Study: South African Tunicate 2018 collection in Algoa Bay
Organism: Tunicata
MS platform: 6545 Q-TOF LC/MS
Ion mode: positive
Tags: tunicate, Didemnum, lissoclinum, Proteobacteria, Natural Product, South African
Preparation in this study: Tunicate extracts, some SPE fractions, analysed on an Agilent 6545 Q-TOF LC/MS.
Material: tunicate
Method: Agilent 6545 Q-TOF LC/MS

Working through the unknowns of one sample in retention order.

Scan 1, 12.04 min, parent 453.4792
57.0700:5[C4H9+] 58.0732:1 71.0849:3[C5H11+] 85.1015:2[C6H13+] 123.0773:1 154.1551:1 185.1521:1 186.1838:1[C11H24NO+] 186.2218:10 187.2207:1 188.1642:3 214.2525:9[C14H32N+] 215.2587:1 242.2839:10[C16H36N+] 243.2859:2 439.2975:1 453.4777:100[C29H61N2O+ precursor]
Annotation: Likely 1-dodecyl-3-hexadecylurea, CCCCCCCCCCCCCCCCNC(=O)NCCCCCCCCCCCC or a close isomer (C29H60N2O, [M+H]+). Likely class: Organic carbonic acids and derivatives.
Chance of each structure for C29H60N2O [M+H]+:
1-dodecyl-3-hexadecylurea, CCCCCCCCCCCCCCCCNC(=O)NCCCCCCCCCCCC 73%
not listed 27%

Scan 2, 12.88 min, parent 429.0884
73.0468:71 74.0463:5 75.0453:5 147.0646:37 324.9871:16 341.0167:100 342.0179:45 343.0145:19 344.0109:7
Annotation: Reads as siloxane background ion.

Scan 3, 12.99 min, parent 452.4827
55.0545:12[C4H7+] 57.0701:92[C4H9+] 69.0700:18[C5H9+] 71.0852:49[C5H11+] 74.0592:15[C3H8NO+] 81.0684:5 88.0756:13[C4H10NO+] 89.0787:6 95.0841:5[C7H11+] 97.0999:11[C7H13+] 102.0906:13[C5H12NO+] 103.0933:5 116.1066:4[C6H14NO+] 158.1538:4[C9H20NO+] 200.2007:40[C12H26NO+] 214.2513:4[C14H32N+] 228.2316:27[C14H30NO+] 229.2350:9 256.2629:24[C16H34NO+ (C14H28 lost)] 257.2657:6 284.2943:33[C18H38NO+ (C12H24 lost)] 285.2970:8 312.3201:4 327.3470:4 452.4815:100[C30H62NO+ precursor]
Annotation: C30H62NO+; most likely C30H61NO as [M+H]+. No structure assigned. Likely class: Fatty Acyls. A better scan would help confirm this.
Chance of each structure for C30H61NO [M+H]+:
triacontanamide, CCCCCCCCCCCCCCCCCCCCCCCCCCCCCC(N)=O 47%
not listed 53%

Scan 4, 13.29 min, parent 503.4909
69.0700:1[C5H9+] 214.2524:12[C14H32N+] 268.2995:15[C18H38N+] 277.1416:1 281.0524:2 416.0294:1 503.4908:100[C31H64N2NaO+ precursor]
Annotation: Ion formula probably C31H64N2NaO+. This ion alone may not settle the call.

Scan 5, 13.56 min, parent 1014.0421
57.0698:9[C4H9+] 69.0701:7[C5H9+] 85.1011:6[C6H13+] 214.2527:43[C14H32N+] 215.2547:4 268.2992:64[C18H38N+] 269.3026:16 507.5240:100[C33H67N2O+] 508.5262:43 509.5286:9
Annotation: C66H133N4O2+; most likely C33H66N2O as [2M+H]+. No structure assigned. This ion alone may not settle the call.

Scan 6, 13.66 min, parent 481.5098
57.0702:100[C4H9+] 69.0700:5[C5H9+] 71.0856:50[C5H11+] 85.1008:30[C6H13+] 86.1035:5 186.2207:15[C12H28N+] 214.2518:6[C14H32N+] 242.2830:8[C16H36N+] 481.5046:7[C31H65N2O+ precursor]
Annotation: C31H65N2O+; most likely C31H64N2O as [M+H]+. No structure assigned.
Chance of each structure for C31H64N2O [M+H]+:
1-dodecyl-3-octadecylurea, CCCCCCCCCCCCCCCCCCNC(=O)NCCCCCCCCCCCC 16%
CCCCCCCCCCCCCCCCNC(=O)NCCCCCCCCCCCCCC (in silico) 8%
not listed 76%

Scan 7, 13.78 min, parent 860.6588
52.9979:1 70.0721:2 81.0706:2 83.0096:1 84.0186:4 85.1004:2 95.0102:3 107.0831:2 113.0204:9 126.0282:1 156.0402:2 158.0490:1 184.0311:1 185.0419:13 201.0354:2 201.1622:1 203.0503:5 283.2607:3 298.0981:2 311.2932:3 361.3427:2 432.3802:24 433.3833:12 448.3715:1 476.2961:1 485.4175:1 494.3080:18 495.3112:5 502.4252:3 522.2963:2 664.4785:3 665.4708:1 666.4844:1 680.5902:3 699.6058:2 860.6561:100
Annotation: Mass differences fit C6H12O6 to 680.5902. By mass alone: 85.1004 C6H13+.

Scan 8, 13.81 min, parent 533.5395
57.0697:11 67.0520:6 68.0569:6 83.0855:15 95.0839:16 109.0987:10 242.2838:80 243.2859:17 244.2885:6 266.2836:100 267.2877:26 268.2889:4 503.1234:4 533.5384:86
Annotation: By mass alone: 83.0855 C6H11+, 57.0697 C4H9+. Ranked ion formulas (unconfirmed): C35H69N2O+ 0.25.

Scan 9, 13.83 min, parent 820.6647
55.0542:10[C4H7+] 56.0495:6[C3H6N+] 57.0695:7[C4H9+] 60.0444:28[C2H6NO+] 67.0545:14[C5H7+] 79.0547:11[C6H7+] 81.0697:49[C6H9+] 82.0724:6 95.0856:24[C7H11+] 97.1000:7[C7H13+] 105.0686:11[C8H9+] 107.0840:6 108.0797:7[C7H10N+] 109.0994:17 121.0992:7 123.1159:15[C9H15+] 131.0847:12[C10H11+] 134.1045:6 135.1157:7[C10H15+] 145.0993:8 146.1033:7 147.1164:8[C11H15+] 159.1156:17[C12H15+] 173.1311:10[C13H17+] 187.1485:8 245.2254:12[C18H29+] 257.2263:100[C19H29+] 258.2292:21 259.2349:9 274.2523:28[C19H32N+] 275.2364:11[C19H31O+] 275.2487:11 292.2636:18 293.2649:11 384.3814:24[C24H50NO2+] 385.3837:7
Annotation: Likely the lipid HexCer 43:3;O3 (C49H91NO9, [M+H-H2O]+). A better scan would help confirm this.

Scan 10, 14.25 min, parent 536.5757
57.0700:22[C4H9+] 58.0647:4[C3H8N+] 71.0841:11 74.0609:7 85.0998:9[C6H13+] 88.0745:9[C4H10NO+] 200.1973:2 210.1807:2 213.1613:2 271.3191:4 282.2757:7 284.2937:51[C18H38NO+] 286.2995:3 326.3408:3[C21H44NO+] 419.2244:2 481.2639:2 536.5753:100[C36H74NO+ precursor]
Annotation: C36H74NO+; most likely C36H73NO as [M+H]+. No structure assigned. A better scan would help confirm this.
Chance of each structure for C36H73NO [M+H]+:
N-octadecyloctadecanamide, CCCCCCCCCCCCCCCCCCNC(=O)CCCCCCCCCCCCCCCCC 31%
not listed 69%

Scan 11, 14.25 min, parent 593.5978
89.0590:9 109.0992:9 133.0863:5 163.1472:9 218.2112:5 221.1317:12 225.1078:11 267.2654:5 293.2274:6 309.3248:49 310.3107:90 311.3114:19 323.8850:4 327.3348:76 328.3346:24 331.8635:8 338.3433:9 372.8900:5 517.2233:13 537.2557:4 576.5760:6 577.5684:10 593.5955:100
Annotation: Ion formula probably C38H77N2O2+. A better scan would help confirm this.

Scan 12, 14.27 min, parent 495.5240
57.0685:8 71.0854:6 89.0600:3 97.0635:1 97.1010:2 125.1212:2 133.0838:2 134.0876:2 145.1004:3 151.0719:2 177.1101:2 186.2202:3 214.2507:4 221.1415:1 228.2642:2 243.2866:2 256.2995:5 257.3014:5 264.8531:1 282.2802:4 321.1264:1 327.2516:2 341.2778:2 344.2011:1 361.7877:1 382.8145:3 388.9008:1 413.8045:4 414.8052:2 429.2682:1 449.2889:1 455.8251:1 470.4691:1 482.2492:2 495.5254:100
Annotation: Ion formula probably C32H67N2O+. A better scan would help confirm this.

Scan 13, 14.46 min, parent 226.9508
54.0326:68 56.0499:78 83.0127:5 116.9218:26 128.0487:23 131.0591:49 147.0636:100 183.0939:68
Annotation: No confident match or formula.

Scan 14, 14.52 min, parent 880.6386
60.0794:2 69.0686:6[C5H9+] 133.0878:6 137.1308:4 184.0728:29 210.1202:2 414.2748:1 468.8473:3 470.8595:4 472.8382:5 553.3625:2 620.1112:2 626.8799:6 653.7781:5 655.7953:6 678.4190:4 697.2409:5 717.6396:4 718.6454:1 740.6319:3 741.7069:2 742.5400:3 746.7598:2 757.6257:3[C46H86NaO6+ (C2H6NO3P lost)] 794.6923:2 813.6218:5 815.9388:2 833.7574:2 837.5945:7[C46H87NaO9P+ (C2H5N lost)] 838.5607:1 852.8547:5 862.3939:5 880.6397:100[C48H92NNaO9P+ precursor]
Annotation: Ion formula probably C48H92NNaO9P+. This ion alone may not settle the call.

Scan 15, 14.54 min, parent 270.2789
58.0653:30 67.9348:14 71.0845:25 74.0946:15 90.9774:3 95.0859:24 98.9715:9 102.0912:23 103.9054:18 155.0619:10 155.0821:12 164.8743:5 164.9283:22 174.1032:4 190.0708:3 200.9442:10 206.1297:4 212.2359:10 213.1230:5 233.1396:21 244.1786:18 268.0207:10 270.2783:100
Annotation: The ion is C17H36NO+.
